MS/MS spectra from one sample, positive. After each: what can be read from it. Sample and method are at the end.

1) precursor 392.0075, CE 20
275.996[1000] C12H9Cl2NNaO+,
144.045[847] C9H6NO+,
216.072[423],
257.986[339] C12H7Cl2NNa+,
373.996[273] C16H11Cl2NNaO4+ loss of H2O,
392.006[270] precursor,
303.991[264] C13H9Cl2NNaO2+ loss of C3H4O3,
215.068[263] C11H12NaO3+,
269.985[249] C13H7Cl2NNa+,
287.996[226] C13H9Cl2NNaO+,
149.024[186] C8H5O3+,
294.007[165] C12H11Cl2NNaO2+ loss of C4H2O3,
306.007[150] C13H11Cl2NNaO2+ loss of C3H2O3,
311.996[146] C15H9Cl2NNaO+ loss of CH4O4,
285.980[138] C13H7Cl2NNaO+,
130.066[125] C9H8N+,
331.986[116] C14H9Cl2NNaO3+ loss of C2H4O2,
304.027[113] C14H13Cl2NNaO+ loss of C2O4,
313.976[91] C14H7Cl2NNaO2+ loss of C2H6O3,
355.986[81],
327.990[81] C15H9Cl2NNaO2+ loss of CH2O2 + H2O,
299.996[81] C14H9Cl2NNaO+ loss of C2H4O4,
251.997[75] C10H9Cl2NNaO+,
208.007[73],
315.991[67] C14H9Cl2NNaO2+ loss of C2H4O3,
346.001[62] C15H11Cl2NNaO3+ loss of CH2O2,
297.980[62] C14H7Cl2NNaO+ loss of C2H6O4,
289.974[58] C12H7Cl2NNaO2+
Result: Tentative composition C16H13Cl2NNaO5+.

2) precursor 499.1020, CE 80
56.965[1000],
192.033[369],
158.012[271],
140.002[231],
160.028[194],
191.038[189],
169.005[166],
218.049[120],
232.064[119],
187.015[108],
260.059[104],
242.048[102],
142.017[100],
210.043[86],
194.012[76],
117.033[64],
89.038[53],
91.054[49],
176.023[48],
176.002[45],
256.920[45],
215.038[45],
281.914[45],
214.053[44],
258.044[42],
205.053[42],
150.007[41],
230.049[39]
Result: Small ions: 117.033 C8H5O+, 89.038 C7H5+.

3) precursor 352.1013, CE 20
176.069[1000] C8H11NNaO2+,
114.066[479],
177.055[380] C10H9O3+,
277.096[166],
174.055[152] C10H8NO2+,
352.099[103] precursor,
329.080[96],
311.017[77],
267.027[75],
311.071[61],
269.992[59],
175.058[55],
268.994[47],
130.065[46] C9H8N+,
176.091[46],
268.026[46],
334.082[45],
323.996[45],
311.995[43],
293.006[43],
271.988[40],
329.324[35],
194.079[34],
282.147[34],
141.091[33],
59.971[31]
Result: Ion C14H19NNaO8+, likely [M+Na]+ of C14H19NO8; structure open. A better scan would help confirm this.

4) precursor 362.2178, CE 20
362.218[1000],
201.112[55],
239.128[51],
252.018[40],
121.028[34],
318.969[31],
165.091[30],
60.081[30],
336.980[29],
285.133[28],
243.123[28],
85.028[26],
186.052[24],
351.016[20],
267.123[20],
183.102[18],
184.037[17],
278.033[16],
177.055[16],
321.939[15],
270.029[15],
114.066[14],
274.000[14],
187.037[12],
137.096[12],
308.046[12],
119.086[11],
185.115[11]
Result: Small ions: 137.096 C9H13O+, 121.028 C7H5O2+, 119.086 C9H11+, 114.066 C4H8N3O+, 85.028 C4H5O2+, 60.081 C3H10N+. Possible markers: 85.028 (the acylcarnitine marker).

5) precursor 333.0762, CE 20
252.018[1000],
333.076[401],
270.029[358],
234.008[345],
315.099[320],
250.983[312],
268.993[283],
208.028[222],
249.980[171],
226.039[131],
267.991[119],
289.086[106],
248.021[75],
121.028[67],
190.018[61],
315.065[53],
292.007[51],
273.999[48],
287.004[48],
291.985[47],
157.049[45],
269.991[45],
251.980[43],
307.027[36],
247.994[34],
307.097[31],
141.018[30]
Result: Losses from the precursor: CO2 to 289.086. Small ions: 121.028 C7H5O2+.

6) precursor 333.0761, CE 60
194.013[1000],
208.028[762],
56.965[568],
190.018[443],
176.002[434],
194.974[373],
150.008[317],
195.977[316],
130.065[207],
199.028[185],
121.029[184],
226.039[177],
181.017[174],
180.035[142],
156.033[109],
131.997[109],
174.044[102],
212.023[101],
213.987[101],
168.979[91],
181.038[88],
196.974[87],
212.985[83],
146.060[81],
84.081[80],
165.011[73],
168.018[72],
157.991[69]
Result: Likely calcium adduct ion: CaC15H16N3O2Na+.

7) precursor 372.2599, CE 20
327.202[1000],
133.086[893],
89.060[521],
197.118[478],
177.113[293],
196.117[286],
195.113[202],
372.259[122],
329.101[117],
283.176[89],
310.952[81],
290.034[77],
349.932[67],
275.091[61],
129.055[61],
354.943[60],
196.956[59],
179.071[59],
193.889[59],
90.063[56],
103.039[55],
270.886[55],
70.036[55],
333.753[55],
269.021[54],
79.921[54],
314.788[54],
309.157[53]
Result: Losses from the precursor: C2H7N to 327.202. Small ions: 133.086 C6H13O3+, 129.055 C6H9O3+, 103.039 C4H7O3+, 89.060 C4H9O2+. Possible markers: 133.086 (polyethylene glycol unit), 89.060 (polyethylene glycol unit).

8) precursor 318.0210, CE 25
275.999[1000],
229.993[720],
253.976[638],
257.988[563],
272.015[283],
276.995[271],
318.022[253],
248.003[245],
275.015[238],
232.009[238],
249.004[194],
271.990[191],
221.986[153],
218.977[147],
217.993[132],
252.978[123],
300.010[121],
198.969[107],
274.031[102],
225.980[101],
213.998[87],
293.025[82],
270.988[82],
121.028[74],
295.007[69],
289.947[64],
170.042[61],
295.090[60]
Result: Losses from the precursor: H2O to 300.010, HNCO to 275.015, CO2 to 274.031, CH2O2 to 272.015.

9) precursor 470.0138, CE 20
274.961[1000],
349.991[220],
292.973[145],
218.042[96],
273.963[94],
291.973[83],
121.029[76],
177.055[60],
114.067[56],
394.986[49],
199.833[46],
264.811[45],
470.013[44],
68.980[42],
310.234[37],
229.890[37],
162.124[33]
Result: Reads as inorganic or metal-containing ion.

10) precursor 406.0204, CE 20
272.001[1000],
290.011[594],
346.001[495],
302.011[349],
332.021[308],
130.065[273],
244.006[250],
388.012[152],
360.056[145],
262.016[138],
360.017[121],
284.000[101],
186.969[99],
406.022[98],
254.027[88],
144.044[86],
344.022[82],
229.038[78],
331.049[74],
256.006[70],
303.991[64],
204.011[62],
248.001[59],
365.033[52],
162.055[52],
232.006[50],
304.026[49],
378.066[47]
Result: Losses from the precursor: C2H2O3 to 332.021. Small ions: 144.044 C9H6NO+, 130.065 C9H8N+. Possible markers: 130.065 (indole methylene).

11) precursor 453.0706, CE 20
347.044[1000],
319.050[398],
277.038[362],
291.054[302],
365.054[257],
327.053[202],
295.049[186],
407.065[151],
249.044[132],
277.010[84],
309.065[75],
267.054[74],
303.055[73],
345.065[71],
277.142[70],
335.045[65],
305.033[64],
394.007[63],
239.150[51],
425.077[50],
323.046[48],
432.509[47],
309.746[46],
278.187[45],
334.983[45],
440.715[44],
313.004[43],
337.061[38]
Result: Losses from the precursor: CH2O2 to 407.065, C6H8O6 to 277.038.

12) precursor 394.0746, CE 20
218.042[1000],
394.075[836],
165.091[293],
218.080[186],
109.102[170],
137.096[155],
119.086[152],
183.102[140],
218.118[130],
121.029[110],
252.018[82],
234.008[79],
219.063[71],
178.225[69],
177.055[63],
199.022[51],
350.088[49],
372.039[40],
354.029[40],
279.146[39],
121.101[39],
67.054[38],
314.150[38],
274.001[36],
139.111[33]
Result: Losses from the precursor: C6H8O6 to 218.042. Ranked ion formulas (unconfirmed): C15H17NNaO10+ 0.51. Top candidate: [M+Na]+ of C15H17NO10. If C15H17NNaO10+: fragments: 219.063 C10H12NaO4+, 218.080 C10H13NNaO3+, 218.042 C9H9NNaO4+, 199.022 C6H8NaO6+, 183.102 C10H15O3+, 177.055 C10H9O3+, 165.091 C10H13O2+, 137.096 C9H13O+, 121.029 C7H5O2+, 119.086 C9H11+, 109.102 C8H13+.

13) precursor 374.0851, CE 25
374.085[1000] precursor,
198.052[192] C10H9NNaO2+,
288.034[171],
181.086[109] C10H13O3+,
306.045[108],
356.074[107] C16H15NNaO7+ loss of H2O,
190.086[92] C11H12NO2+,
305.062[87],
264.064[70] C14H11NNaO3+,
119.010[61] C5H4NaO2+,
240.063[51] C12H11NNaO3+,
177.055[38] C10H9O3+,
332.024[35],
189.044[34],
252.018[33],
316.041[26],
121.028[24] C7H5O2+,
207.054[21] C10H9NO4+•,
314.014[18],
348.067[18],
294.073[17],
217.032[17] C6H10NaO7+,
198.112[17],
180.102[16] C10H14NO2+,
284.898[15],
298.030[15],
276.062[15],
274.019[14]
Result: Ion C16H17NNaO8+, likely [M+Na]+ of C16H17NO8; structure open. A better scan would help confirm this.

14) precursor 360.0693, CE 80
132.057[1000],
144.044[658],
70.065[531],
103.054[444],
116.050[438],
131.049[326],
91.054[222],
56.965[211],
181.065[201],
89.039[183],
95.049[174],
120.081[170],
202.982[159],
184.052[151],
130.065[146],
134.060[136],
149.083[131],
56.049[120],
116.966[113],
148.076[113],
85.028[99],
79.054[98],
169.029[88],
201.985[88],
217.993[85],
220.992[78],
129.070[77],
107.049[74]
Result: Small ions: 148.076 C9H10NO+, 134.060 C8H8NO+, 130.065 C9H8N+, 129.070 C10H9+, 120.081 C8H10N+, 116.050 C8H6N+, 107.049 C7H7O+, 103.054 C8H7+, 95.049 C6H7O+, 91.054 C7H7+, 89.039 C7H5+, 85.028 C4H5O2+, 79.054 C6H7+, 70.065 C4H8N+, 56.049 C3H6N+. Possible markers: 120.081 (phenylalanine immonium), 91.054 (benzyl or tropylium), 70.065 (proline immonium). Ranked ion formulas (unconfirmed): C21H14NO3S+ 0.45; C10H19NO11P+ 0.37; C15H15NNaO8+ 0.16.

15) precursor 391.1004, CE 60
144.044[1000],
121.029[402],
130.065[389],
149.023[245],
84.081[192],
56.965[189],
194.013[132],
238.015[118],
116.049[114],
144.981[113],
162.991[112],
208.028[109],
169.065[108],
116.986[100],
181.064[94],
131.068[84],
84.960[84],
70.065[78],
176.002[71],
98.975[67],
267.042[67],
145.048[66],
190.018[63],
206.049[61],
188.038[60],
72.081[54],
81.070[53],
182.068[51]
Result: Small ions: 130.065 C9H8N+, 116.049 C8H6N+, 84.081 C5H10N+, 81.070 C6H9+, 72.081 C4H10N+, 70.065 C4H8N+. Possible markers: 130.065 (indole methylene), 84.081 (lysine or pipecolate immonium).

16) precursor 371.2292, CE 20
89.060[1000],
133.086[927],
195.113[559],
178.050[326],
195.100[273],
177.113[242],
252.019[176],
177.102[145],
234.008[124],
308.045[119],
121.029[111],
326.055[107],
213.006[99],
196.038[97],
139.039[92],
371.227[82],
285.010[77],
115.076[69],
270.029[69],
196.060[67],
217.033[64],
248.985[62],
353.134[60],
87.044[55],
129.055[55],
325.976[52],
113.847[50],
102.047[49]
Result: Small ions: 139.039 C7H7O3+, 133.086 C6H13O3+, 129.055 C6H9O3+, 115.076 C6H11O2+, 89.060 C4H9O2+, 87.044 C4H7O2+. Possible markers: 133.086 (polyethylene glycol unit), 89.060 (polyethylene glycol unit). Ranked ion formulas (unconfirmed): C17H31N4O5+ 0.18.

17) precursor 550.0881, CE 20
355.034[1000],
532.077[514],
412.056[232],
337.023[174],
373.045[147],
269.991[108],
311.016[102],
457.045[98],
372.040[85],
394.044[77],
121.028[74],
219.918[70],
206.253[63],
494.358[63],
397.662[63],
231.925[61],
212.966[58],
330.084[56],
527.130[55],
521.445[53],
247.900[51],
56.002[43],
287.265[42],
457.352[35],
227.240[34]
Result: Losses from the precursor: H2O to 532.077. Small ions: 121.028 C7H5O2+.

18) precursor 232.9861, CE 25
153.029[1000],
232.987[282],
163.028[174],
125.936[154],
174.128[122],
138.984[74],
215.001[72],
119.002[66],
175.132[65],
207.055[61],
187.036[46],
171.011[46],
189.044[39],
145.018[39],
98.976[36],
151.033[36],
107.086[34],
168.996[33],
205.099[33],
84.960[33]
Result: Losses from the precursor: SO3 to 153.029.

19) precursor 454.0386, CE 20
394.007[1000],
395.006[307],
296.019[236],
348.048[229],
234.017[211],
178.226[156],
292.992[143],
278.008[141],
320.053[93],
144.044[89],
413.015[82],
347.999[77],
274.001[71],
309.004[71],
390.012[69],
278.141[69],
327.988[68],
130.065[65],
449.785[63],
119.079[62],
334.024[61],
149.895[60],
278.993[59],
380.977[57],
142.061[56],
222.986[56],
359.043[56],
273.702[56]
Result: Losses from the precursor: C6H8O6 to 278.008. Small ions: 142.061 C5H8N3O2+.

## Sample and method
Organism listed for the study: Homo sapiens
Dataset: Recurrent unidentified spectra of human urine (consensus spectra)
